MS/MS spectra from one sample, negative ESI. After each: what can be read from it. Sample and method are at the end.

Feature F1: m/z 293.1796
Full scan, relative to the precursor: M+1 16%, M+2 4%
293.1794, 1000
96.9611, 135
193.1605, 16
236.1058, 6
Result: Likely formula C14H30O4S ([M-H]-, ion C14H29O4S-). Likely class: Organic sulfuric acids and derivatives. A better scan would help confirm this. RT 3.5 min. Energy setting: 30.
Possible structures for C14H30O4S [M-H]- (probability): sodium-tetradecyl-sulfate, CCCCC(CC)CCC(CC(C)C)OS(=O)(=O)O, p=38%; Myristyl sulfate, CCCCCCCCCCCCCCOS(=O)(=O)O, p=27%; something else, p=35%
Assigned peaks: 293.1794 precursor; 193.1605 C13H21O-; 96.9611 HO4S-

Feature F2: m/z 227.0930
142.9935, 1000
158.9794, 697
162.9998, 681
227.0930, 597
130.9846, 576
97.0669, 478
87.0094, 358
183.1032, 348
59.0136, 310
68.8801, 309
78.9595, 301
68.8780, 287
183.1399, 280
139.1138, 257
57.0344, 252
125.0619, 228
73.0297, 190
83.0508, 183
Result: Tentative composition C11H15O5-. Another ion of the same compound would help confirm this. The spectrum may be mixed. RT 3.5 min. Energy setting: 30.

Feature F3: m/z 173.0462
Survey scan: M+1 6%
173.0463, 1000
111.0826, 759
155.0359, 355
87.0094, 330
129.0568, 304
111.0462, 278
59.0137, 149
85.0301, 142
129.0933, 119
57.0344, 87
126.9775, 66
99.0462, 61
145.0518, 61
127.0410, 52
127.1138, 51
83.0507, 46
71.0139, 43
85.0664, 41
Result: Composition C7H9O5-; not identified further. RT 3.5 min. Energy setting: 30.
Assigned peaks: 173.0463 precursor; 155.0359 C7H7O4- (loss of H2O); 145.0518 C6H9O4- (loss of CO); 129.0568 C6H9O3- (loss of CO2); 127.0410 C6H7O3- (loss of CH2O2); 111.0462 C6H7O2- (loss of CH2O3); 99.0462 C5H7O2- (loss of C2H2O3); 87.0094 C3H3O3- (loss of C4H6O2); 85.0664 C5H9O- (loss of C2O4); 85.0301 C4H5O2- (loss of C3H4O3); 83.0507 C5H7O- (loss of C2H2O4); 71.0139 C3H3O2-; 59.0137 C2H3O2-; 57.0344 C3H5O-

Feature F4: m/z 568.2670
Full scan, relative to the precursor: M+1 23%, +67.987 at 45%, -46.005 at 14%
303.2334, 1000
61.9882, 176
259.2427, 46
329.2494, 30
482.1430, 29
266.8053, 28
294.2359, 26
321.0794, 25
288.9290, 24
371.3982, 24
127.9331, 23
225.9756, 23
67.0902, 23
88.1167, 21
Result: Formula candidates: C30H38N3O8- (score 0.39, explains 63%); C20H47N3O11PS- (score 0.27, explains 72%). RT 3.5 min. Energy setting: 30.

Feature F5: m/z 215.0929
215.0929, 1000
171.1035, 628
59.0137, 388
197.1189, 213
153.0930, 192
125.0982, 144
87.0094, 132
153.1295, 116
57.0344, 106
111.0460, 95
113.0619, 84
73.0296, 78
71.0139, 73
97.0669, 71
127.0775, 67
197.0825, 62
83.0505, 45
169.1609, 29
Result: Tentative composition C10H15O5-. The spectrum may be mixed. RT 3.5 min. Energy setting: 30.
Assigned peaks: 215.0929 precursor; 197.0825 C10H13O4- (loss of H2O); 171.1035 C9H15O3- (loss of CO2); 153.0930 C9H13O2- (loss of CH2O3); 127.0775 C7H11O2- (loss of C3H4O3); 125.0982 C8H13O- (loss of C2H2O4); 113.0619 C6H9O2-; 111.0460 C6H7O2-; 97.0669 C6H9O-; 87.0094 C3H3O3-; 83.0505 C5H7O-; 73.0296 C3H5O2-; 71.0139 C3H3O2-; 59.0137 C2H3O2-; 57.0344 C3H5O-

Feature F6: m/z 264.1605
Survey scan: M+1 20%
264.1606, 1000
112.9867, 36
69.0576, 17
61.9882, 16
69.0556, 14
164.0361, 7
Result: Tentative composition C15H22NO3-. RT 3.6 min. Energy setting: 30.

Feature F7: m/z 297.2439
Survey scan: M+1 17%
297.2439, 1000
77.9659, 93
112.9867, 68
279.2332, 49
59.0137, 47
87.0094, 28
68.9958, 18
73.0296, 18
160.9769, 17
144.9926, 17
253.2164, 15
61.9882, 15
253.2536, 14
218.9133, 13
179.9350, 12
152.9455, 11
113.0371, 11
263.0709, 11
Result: Tentative composition C18H33O3-. RT 3.6 min. Energy setting: 30.

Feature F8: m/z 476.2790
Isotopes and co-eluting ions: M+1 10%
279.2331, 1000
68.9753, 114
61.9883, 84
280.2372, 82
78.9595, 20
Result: Likely formula C23H44NO7P ([M-H]-, ion C23H43NO7P-). RT 3.6 min. Energy setting: 30.
Assigned peaks: 279.2331 C18H31O2-

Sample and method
Sample origin: Homo sapiens
Mass spectrometer: Thermo Q Exactive Orbitrap
Strain: MiaPaCa-2
Material: pancreatic cancer cells
Extract: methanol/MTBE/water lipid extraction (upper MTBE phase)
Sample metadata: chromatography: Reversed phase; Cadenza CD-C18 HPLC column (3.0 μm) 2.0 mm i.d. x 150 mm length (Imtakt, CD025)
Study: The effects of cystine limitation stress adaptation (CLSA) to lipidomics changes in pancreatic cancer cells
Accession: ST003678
